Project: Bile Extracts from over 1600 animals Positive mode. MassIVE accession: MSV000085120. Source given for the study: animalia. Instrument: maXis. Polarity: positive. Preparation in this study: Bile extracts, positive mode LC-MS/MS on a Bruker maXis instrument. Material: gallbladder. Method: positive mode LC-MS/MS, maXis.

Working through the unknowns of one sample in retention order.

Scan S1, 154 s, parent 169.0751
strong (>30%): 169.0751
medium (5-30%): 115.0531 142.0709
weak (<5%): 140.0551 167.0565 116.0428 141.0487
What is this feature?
Composition C11H9N2+; not identified further. This scan alone may not settle the call.

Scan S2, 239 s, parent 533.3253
strong (>30%): 337.2516 462.2699 [C26H40NO4S+ (loss of H9NO3)] 126.0218 [C2H8NO3S+] 480.2686 159.1166 [C12H15+] 355.2648
medium (5-30%): 161.1287 [C7H17N2O2+] 208.0585 [C10H10NO4+] 199.1447 [C10H19N2O2+] 481.2793 463.2589 [C25H39N2O4S+ (loss of CH10O3)] 227.1390 [C11H19N2O3+] 319.2436 338.2511
Annotation?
[M+NH4]+ of C26H45NO7S; best candidate, uncertain: taurohyocholic acid, CC(CCC(=O)NCCS(=O)(=O)O)C1CCC2C3C(O)C(O)C4CC(O)CCC4(C)C3CCC12C. Likely class: Steroids and steroid derivatives.
Chance of each structure for C26H45NO7S [M+NH4]+: taurohyocholic acid, CC(CCC(=O)NCCS(=O)(=O)O)C1CCC2C3C(O)C(O)C4CC(O)CCC4(C)C3CCC12C, p=0.65; CC(CCC(=O)NCCS(=O)(=O)O)C1CCC2C3(O)CCC4CC(O)CCC4(C)C3CC(O)C12C, p=0.05; other, p=0.30

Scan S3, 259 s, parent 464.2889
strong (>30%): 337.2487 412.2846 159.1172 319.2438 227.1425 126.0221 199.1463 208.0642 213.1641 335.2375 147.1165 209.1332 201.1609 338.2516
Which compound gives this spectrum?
Ranked ion formulas (unconfirmed): C28H38N3O3+ 0.34.

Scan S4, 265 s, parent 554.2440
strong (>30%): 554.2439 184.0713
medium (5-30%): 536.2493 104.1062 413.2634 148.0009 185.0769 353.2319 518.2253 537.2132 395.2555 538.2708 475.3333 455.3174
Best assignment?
Precursor loses NH3 to 537.2132, 2 H2O to 518.2253. Fragments with one fitting formula: 104.1062 C5H14NO+.

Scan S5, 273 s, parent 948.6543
strong (>30%): 466.3145 430.2939 412.2833 488.2967 448.3035
medium (5-30%): 467.3186 431.2978 413.2866 449.3077 337.2511 504.2639
weak (<5%): 931.6270 [C52H87N2O12+ (loss of NH3)] 468.3211 483.3419
Identity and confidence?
Ion formula probably C52H90N3O12+. This ion alone may not settle the call.

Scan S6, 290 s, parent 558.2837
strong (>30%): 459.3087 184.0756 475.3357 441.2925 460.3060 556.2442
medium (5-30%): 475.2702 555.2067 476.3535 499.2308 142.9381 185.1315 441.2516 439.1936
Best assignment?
Precursor loses H3PO4 to 460.3060.

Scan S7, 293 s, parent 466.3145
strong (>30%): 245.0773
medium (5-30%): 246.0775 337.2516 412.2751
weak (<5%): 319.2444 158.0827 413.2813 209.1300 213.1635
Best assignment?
Composition C26H44NO6+; not identified further. This scan alone may not settle the call. Some main peaks are unassigned, so the spectrum may be mixed.

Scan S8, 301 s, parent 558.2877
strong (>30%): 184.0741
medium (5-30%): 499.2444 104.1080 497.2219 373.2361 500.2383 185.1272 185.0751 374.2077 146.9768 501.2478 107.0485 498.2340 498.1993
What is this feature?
Fragments with one fitting formula: 104.1080 C5H14NO+. Commonly read as 104.1080 (choline), though other structures fit.

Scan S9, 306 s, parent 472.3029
strong (>30%): 472.3009 [C26H43NNaO5+ precursor]
medium (5-30%): 470.2894 397.2742 454.2897 [C26H41NNaO4+ (loss of H2O)]
weak (<5%): 395.2596 [C26H35O3+ (loss of H8NNaO2)] 398.2732 413.2670 413.2383 455.3082 184.0764 414.2810 417.3080 189.0143 [C8H6NaO4+] 452.2699
What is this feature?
Ion formula probably C26H43NNaO5+. Likely class: Steroids and steroid derivatives.

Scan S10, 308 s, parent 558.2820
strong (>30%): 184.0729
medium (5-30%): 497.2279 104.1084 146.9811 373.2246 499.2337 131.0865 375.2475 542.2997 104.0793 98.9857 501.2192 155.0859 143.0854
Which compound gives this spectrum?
Fragments with one fitting formula: 104.1084 C5H14NO+. Commonly read as 104.1084 (choline), though other structures fit.

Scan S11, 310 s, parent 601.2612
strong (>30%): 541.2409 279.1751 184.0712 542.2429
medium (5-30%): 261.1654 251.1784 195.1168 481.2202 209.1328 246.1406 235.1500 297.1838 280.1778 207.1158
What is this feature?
Precursor loses C2H4O2 to 541.2409. Ranked ion formulas (unconfirmed): C30H42NaO11+ 0.14.

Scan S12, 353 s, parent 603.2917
strong (>30%): 155.0087 [C3H8O5P+] 287.2360 [C20H31O+] 269.2245 [C20H29+] 185.1308 [C14H17+] 133.0990
medium (5-30%): 203.1795 [C15H23+] 270.2333 98.9841 [H4O4P+] 147.1147 [C11H15+] 173.1299 199.1472 [C15H19+] 161.1326 [C12H17+] 189.1641 [C14H21+] 105.0692 [C8H9+]
Annotation?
Ion formula probably C29H48O11P+.

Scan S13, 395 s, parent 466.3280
strong (>30%): 294.3143 [C20H40N+ (loss of C3H9O6P)]
medium (5-30%): 184.0730 295.3235 312.3245 [C20H42NO+ (loss of C3H7O5P)] 463.3009 464.3116 294.2580 153.0560 155.0107 153.0331 185.0632
weak (<5%): 335.1922 385.2870 [C22H42O3P+ (loss of CH7NO3)] 448.3232
What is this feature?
Ion C23H49NO6P+, likely [M+H]+ of C23H48NO6P; structure open. Likely class: Glycerophospholipids.

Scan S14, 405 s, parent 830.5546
strong (>30%): 647.4856 771.4797 [C39H73NaO11P+ (loss of C3H9N)] 830.5484 [C42H82NNaO11P+ precursor] 184.0732 648.4874 772.4865
medium (5-30%): 649.4913 437.3258 773.4796 185.0750
weak (<5%): 146.9838 [C4H4O4P+] 771.3068
Identity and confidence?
Probably PC 34:1;O3, C42H82NO11P, as [M+Na]+.

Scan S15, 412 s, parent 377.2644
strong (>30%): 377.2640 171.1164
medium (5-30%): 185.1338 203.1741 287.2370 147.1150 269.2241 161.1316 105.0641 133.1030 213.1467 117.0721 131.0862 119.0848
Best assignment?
Fragments with one fitting formula: 105.0641 C3H9N2O2+.

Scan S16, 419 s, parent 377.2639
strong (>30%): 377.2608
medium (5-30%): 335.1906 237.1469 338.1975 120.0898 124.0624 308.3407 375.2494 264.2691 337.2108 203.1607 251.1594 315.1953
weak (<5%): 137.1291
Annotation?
Composition C21H38NaO4+; not identified further. This ion alone may not settle the call.

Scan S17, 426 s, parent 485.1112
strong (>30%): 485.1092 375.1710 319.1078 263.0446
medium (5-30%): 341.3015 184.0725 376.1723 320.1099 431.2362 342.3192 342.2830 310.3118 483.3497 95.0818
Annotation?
Ion formula probably C23H21F3N2NaO3S+. This ion alone may not settle the call.

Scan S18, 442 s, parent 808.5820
strong (>30%): 184.0723 146.9808
medium (5-30%): 625.5161 808.5845 [C46H83NO8P+ precursor] 749.5086 [C43H74O8P+ (loss of C3H9N)] 603.5380 [C39H71O4+] 627.5322 [C41H71O4+ (loss of C5H12NO4P)] 750.5201 629.4815 626.5233 627.4550 751.5168 [C43H76O8P+ (loss of C3H7N)] 751.4760 604.5311 [C38H70NO4+]
What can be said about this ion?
Tentatively the lipid PC O-38:6;O (C46H82NO8P, [M+H]+). This scan alone may not settle the call.

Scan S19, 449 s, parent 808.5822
strong (>30%): 146.9817 625.5148 184.0727 808.5831 [C46H83NO8P+ precursor] 749.5082 [C43H74O8P+ (loss of C3H9N)]
medium (5-30%): 627.5331 [C41H71O4+ (loss of C5H12NO4P)] 603.5362 [C39H71O4+] 751.5247 [C43H76O8P+ (loss of C3H7N)] 626.5223 750.5134 629.4739 605.5458 753.4649 604.5398
Best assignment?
Composition C46H83NO8P+; not identified further. Likely class: Glycerophospholipids. This scan alone may not settle the call.

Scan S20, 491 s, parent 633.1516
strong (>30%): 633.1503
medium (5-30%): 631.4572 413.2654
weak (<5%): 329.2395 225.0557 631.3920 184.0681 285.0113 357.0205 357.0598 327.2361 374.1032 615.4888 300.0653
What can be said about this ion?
Reads as siloxane background ion. This scan alone may not settle the call.

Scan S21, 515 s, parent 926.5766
strong (>30%): 623.5007 624.5040
medium (5-30%): 188.0909 [C8H14NO4+] 220.0362 625.5088 152.0696 [C8H10NO2+] 842.5329 239.2397 184.0721
weak (<5%): 304.0780 206.1039 [C8H16NO5+] 326.0623 268.0599 286.0722 [C15H12NO5+]
Identity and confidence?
[M+H]+ of C49H84NO13P; a weak lead is CCC=CCC=CCC=CCC=CCC=CCC=CCCC(=O)OC(COC(=O)CCCCCCCCCCCCCCC)COP(=O)(O)OCCNCC1(O)OCC(O)C(O)C1O or something close to it. Likely class: Glycerophospholipids.
Chance of each structure for C49H84NO13P [M+H]+: CCC=CCC=CCC=CCC=CCC=CCC=CCCC(=O)OC(COC(=O)CCCCCCCCCCCCCCC)COP(=O)(O)OCCNCC1(O)OCC(O)C(O)C1O, p=0.55; other, p=0.45

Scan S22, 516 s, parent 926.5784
strong (>30%): 623.5005 624.5044
medium (5-30%): 220.0353 [C7H11NO5P+] 188.0914 [C8H14NO4+] 625.5101 206.1039 [C8H16NO5+]
weak (<5%): 326.0553 [C17H13NO4P+] 239.2369 [C16H31O+] 304.0768 250.0497 268.0597 131.0867 286.0577 842.5406
Best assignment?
Ion formula probably C49H85NO13P+. This scan alone may not settle the call.

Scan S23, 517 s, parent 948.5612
strong (>30%): 326.0604 290.0403
medium (5-30%): 206.0178 [C4H10NNaO5P+] 948.5665 308.0487 645.4866 743.4692 623.5079 327.0661 272.0336 228.0853 291.0387 744.4705 646.4713
What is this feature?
[M+Na]+ of C49H84NO13P; a weak lead is CCC=CCC=CCC=CCC=CCC=CCC=CCCC(=O)OC(COC(=O)CCCCCCCCCCCCCCC)COP(=O)(O)OCCNCC1(O)OCC(O)C(O)C1O or something close to it. Likely class: Glycerophospholipids.
Chance of each structure for C49H84NO13P [M+Na]+: CCC=CCC=CCC=CCC=CCC=CCC=CCCC(=O)OC(COC(=O)CCCCCCCCCCCCCCC)COP(=O)(O)OCCNCC1(O)OCC(O)C(O)C1O, p=0.46; CCCCCC=CCC=CCC=CCC=CCCCC(=O)OC(COC(=O)CCCCCCCC=CCC=CCCCCC)COP(=O)(O)OCCNCC1(O)OCC(O)C(O)C1O, p=0.07; other, p=0.47

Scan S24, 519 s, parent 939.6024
strong (>30%): 939.5983 [C51H88O13P+ precursor]
medium (5-30%): 937.5878
weak (<5%): 872.5700 937.4449 801.5344 741.4521 [C36H70O13P+ (loss of C15H18)] 226.9476 184.0663 305.9731 146.9803 800.5179 689.5084 [C38H74O8P+] 480.5459 200.9531
What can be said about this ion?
Ion formula probably C51H88O13P+. This scan alone may not settle the call.

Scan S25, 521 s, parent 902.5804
strong (>30%): 599.5034 [C39H67O4+] 600.5052 313.2708 [C19H37O3+]
medium (5-30%): 220.0352 [C7H11NO5P+] 188.0890 184.0733 601.5048 203.1804 [C15H23+] 314.2745 239.2372 [C16H31O+] 206.1017 [C8H16NO5+]
weak (<5%): 286.0680 818.5297 268.0600
Best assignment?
[M+H]+ of C47H84NO13P; a weak lead is CCCCCC=CCC=CCC=CCC=CCCCC(=O)OC(COC(=O)CCCCCCCCCCCCCCC)COP(=O)(O)OCCNCC1(O)OCC(O)C(O)C1O or something close to it. Likely class: Glycerophospholipids.
Chance of each structure for C47H84NO13P [M+H]+: CCCCCC=CCC=CCC=CCC=CCCCC(=O)OC(COC(=O)CCCCCCCCCCCCCCC)COP(=O)(O)OCCNCC1(O)OCC(O)C(O)C1O, p=0.56; other, p=0.44

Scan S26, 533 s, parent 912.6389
strong (>30%): 912.6393 [C48H91NNaO13+ precursor]
medium (5-30%): 469.3532 326.0652
weak (<5%): 666.4839 609.5241 [C39H70NaO3+] 470.3742 290.0337 [C6H12NO12+] 776.5282 470.3390 717.4308 [C35H66NaO13+ (loss of C13H25N)] 776.4882 610.5134 [C38H69NNaO3+] 725.5571 542.4945
Best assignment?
Tentatively the lipid Hex2Cer 36:1;O2 (C48H91NO13, [M+Na]+). This ion alone may not settle the call.

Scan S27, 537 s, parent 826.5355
strong (>30%): 184.0722 643.4704 146.9800 644.4696
medium (5-30%): 641.5105 767.4589 [C45H68O8P+ (loss of C3H9N)] 768.4681 621.4886 643.3925 645.4774 824.5750 765.5193 621.4295 642.5026
Identity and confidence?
Tentatively the lipid PC 40:9;O (C48H78NO9P, [M+H-H2O]+). This scan alone may not settle the call.

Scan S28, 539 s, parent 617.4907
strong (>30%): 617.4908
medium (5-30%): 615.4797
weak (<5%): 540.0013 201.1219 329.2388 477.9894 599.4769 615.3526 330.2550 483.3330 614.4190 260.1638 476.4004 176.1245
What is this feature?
Ion formula probably C37H70KO4+. This ion alone may not settle the call.

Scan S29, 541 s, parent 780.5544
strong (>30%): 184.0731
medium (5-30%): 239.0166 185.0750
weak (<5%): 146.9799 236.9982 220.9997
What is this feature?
Ion C44H79NO8P+, likely [M+H]+ of C44H78NO8P; structure open. Likely class: Glycerophospholipids.
